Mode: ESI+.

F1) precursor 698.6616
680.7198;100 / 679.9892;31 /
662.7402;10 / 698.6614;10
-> Composition C43H88NO5+; not identified further. This scan alone may not settle the call. Some main peaks are unassigned, so the spectrum may be mixed. RT = 25.0 min

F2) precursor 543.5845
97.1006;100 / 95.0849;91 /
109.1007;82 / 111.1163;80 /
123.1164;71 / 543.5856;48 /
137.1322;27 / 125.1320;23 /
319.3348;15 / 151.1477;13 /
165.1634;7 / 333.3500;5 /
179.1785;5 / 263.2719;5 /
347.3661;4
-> Tentative composition C39H75+. RT = 25.2 min.
Assigned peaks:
  95.0849 C7H11+
  97.1006 C7H13+
  109.1007 C8H13+
  111.1163 C8H15+
  123.1164 C9H15+
  125.1320 C9H17+
  137.1322 C10H17+
  151.1477 C11H19+
  165.1634 C12H21+
  179.1785 C13H23+
  263.2719 C19H35+
  319.3348 C23H43+
  333.3500 C24H45+
  347.3661 C25H47+ loss of C14H28
  543.5856 C39H75+ (precursor)

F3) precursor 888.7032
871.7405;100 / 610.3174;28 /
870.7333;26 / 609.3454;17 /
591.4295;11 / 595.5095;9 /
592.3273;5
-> Tentative composition C57H94NO6+. Some main peaks are unassigned, so the spectrum may be mixed. RT = 24.8 min

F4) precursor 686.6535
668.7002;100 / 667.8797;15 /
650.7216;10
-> Composition C42H86NO5+; not identified further. What was isolated is the M+2 isotope of that ion. RT = 24.9 min

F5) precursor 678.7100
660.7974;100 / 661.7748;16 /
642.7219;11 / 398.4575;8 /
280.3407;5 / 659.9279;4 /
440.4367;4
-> Likely inorganic or metal-containing ion. This scan alone may not settle the call. RT = 25.0 min

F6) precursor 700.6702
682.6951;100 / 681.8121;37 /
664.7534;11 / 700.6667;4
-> Tentative composition C43H88NO5+. What was isolated is the M+2 isotope of that ion. RT = 25.2 min

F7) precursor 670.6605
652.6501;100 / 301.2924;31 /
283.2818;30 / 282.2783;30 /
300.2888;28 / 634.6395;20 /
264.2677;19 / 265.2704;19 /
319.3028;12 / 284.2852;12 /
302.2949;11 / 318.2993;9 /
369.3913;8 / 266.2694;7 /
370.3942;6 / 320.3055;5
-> Tentative composition C42H86NO4+. What was isolated is the M+2 isotope of that ion. RT = 25.2 min

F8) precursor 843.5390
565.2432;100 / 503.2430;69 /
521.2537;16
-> Tentative composition C53H71N4O5+. RT = 25.2 min.
Assigned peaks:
  503.2430 C32H31N4O2+
  521.2537 C32H33N4O3+
  565.2432 C33H33N4O5+

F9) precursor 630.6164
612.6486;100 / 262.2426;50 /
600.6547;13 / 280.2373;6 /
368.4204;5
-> Tentative composition C42H80NO2+. This scan alone may not settle the call. Some main peaks are unassigned, so the spectrum may be mixed. RT = 25.3 min

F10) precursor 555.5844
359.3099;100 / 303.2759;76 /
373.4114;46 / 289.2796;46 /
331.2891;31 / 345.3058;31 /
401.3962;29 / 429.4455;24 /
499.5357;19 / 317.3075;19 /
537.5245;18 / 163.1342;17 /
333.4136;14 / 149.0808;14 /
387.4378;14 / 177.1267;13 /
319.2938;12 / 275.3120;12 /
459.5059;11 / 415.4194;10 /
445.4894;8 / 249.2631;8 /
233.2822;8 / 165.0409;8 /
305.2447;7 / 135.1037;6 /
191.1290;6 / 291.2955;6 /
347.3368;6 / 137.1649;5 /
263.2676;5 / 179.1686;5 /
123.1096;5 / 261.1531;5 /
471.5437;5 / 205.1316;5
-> Composition C40H75+; not identified further. This scan alone may not settle the call. Some main peaks are unassigned, so the spectrum may be mixed. RT = 25.2 min

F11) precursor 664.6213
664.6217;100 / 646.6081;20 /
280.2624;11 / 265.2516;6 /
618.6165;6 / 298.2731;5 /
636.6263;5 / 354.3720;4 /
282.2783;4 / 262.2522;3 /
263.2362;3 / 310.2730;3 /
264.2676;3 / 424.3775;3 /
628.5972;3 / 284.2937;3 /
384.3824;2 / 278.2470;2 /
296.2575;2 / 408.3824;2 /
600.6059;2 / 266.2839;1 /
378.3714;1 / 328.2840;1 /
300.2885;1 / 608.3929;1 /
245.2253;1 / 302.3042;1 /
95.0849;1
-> Composition C42H82NO4+; not identified further. RT = 25.0 min.
Assigned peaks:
  95.0849 C7H11+
  245.2253 C18H29+
  262.2522 C18H32N+
  263.2362 C18H31O+
  264.2676 C18H34N+
  265.2516 C18H33O+
  266.2839 C18H36N+
  278.2470 C18H32NO+
  280.2624 C18H34NO+
  282.2783 C18H36NO+
  284.2937 C18H38NO+
  296.2575 C18H34NO2+
  298.2731 C18H36NO2+
  300.2885 C18H38NO2+
  302.3042 C18H40NO2+
  310.2730 C19H36NO2+
  328.2840 C19H38NO3+
  354.3720 C23H48NO+
  378.3714 C25H48NO+
  384.3824 C24H50NO2+
  408.3824 C26H50NO2+
  424.3775 C26H50NO3+
  600.6059 C41H78NO+ loss of CH2O2 + H2O
  618.6165 C41H80NO2+ loss of CH2O2
  636.6263 C41H82NO3+ loss of CO
  664.6217 C42H82NO4+ (precursor)

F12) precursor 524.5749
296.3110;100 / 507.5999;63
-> Tentative composition C35H74NO+. This scan alone may not settle the call. RT = 25.0 min

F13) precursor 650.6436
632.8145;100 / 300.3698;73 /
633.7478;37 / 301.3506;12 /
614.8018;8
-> Likely inorganic or metal-containing ion. RT = 25.1 min

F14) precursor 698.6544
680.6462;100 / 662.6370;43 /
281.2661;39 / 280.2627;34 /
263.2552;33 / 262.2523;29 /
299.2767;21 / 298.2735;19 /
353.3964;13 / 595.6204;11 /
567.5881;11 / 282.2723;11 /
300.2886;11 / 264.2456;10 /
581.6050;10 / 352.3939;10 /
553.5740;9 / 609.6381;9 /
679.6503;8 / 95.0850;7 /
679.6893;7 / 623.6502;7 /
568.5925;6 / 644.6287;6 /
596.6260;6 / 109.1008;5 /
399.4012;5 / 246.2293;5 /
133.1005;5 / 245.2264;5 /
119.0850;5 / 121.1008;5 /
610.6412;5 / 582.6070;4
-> Tentative composition C43H86NO5+. What was isolated is the M+2 isotope of that ion. RT = 24.8 min

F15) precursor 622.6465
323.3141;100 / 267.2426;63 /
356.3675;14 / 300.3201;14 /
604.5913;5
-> Tentative composition C41H84NO2+. This scan alone may not settle the call. Some main peaks are unassigned, so the spectrum may be mixed. RT = 25.3 min

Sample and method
Source given for the study: soil microbial community
MS platform: LTQ Orbitrap Velos Pro
Time: 30 min after wet-up
Material: arid grassland soil
Method: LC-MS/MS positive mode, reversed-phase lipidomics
Treatment: rewetting with water to 19% gravimetric water
Title: Influence of drought and wet-up on the soil lipidome (PNNL Soils SFA)
